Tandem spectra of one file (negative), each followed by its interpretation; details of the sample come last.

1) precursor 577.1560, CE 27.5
59.0126	41
223.0761	55	C15H11O2-
265.0504	49	C16H9O4-
267.0660	553	C16H11O4-
268.0694	57
295.0610	999	C17H11O5-
296.0642	107
309.0771	91	C18H13O5-
337.0717	208	C19H13O6-
379.0812	44
397.0927	89	C21H17O8-
577.1559	626	precursor
Annotation: Tentatively O=c1cc(-c2ccccc2)oc2cc(O)c(C3OC(COC4OC(CO)C(O)C(O)C4O)C(O)C(O)C3O)c(O)c12 or a related isomer (C27H30O14, [M-H]-).
Structure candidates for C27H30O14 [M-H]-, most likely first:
- 0.21 O=c1cc(-c2ccccc2)oc2cc(O)c(C3OC(COC4OC(CO)C(O)C(O)C4O)C(O)C(O)C3O)c(O)c12
- 0.03 O=c1cc(-c2ccccc2)oc2cc(O)c(C3OC(CO)C(OC4OC(CO)C(O)C(O)C4O)C(O)C3O)c(O)c12 (in silico)
- 0.76 other

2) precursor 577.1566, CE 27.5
59.0125	49
117.0331	53
121.0285	48
161.0237	59
279.0659	43	C17H11O4-
281.0459	61	C16H9O5-
281.0816	221	C17H13O4-
283.0610	513	C16H11O5-
284.0643	48
295.0616	83	C17H11O5-
309.0762	107
311.0560	903	C17H11O6-
312.0601	126
323.0558	83
337.0717	424	C19H13O6-
338.0758	50
341.0662	197
349.0712	46
367.0825	185	C20H15O7-
457.1152	226	C23H21O10-
577.1561	999	precursor
Annotation: Likely CC1OC(Oc2cc(O)c3c(=O)cc(-c4ccc(O)cc4)oc3c2C2OC(CO)C(O)C(O)C2O)C(O)C(O)C1O or a close isomer (C27H30O14, [M-H]-).

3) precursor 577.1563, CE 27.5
133.0285	109
175.0390	68
177.0186	56
309.0403	130	C17H9O6-
310.0470	77
311.0559	999	C17H11O6-
312.0592	109
325.0719	41	C18H13O6-
353.0663	174
415.1031	886	C21H19O9-
416.1064	112
473.1086	100	C23H21O11-
577.1552	169	precursor
Annotation: Tentatively Farobin a, CC1OC(c2c(OC3OC(CO)C(O)C(O)C3O)cc3oc(-c4ccc(O)c(O)c4)cc(=O)c3c2O)CC(O)C1O or a related isomer (C27H30O14, [M-H]-). Class: Flavonoids.

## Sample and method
Study organism: Passiflora edulis
Mass spectrometer: Q Exactive
Title: Reference metabolome of Passiflora edulis, several tissues, redundant spectra removed
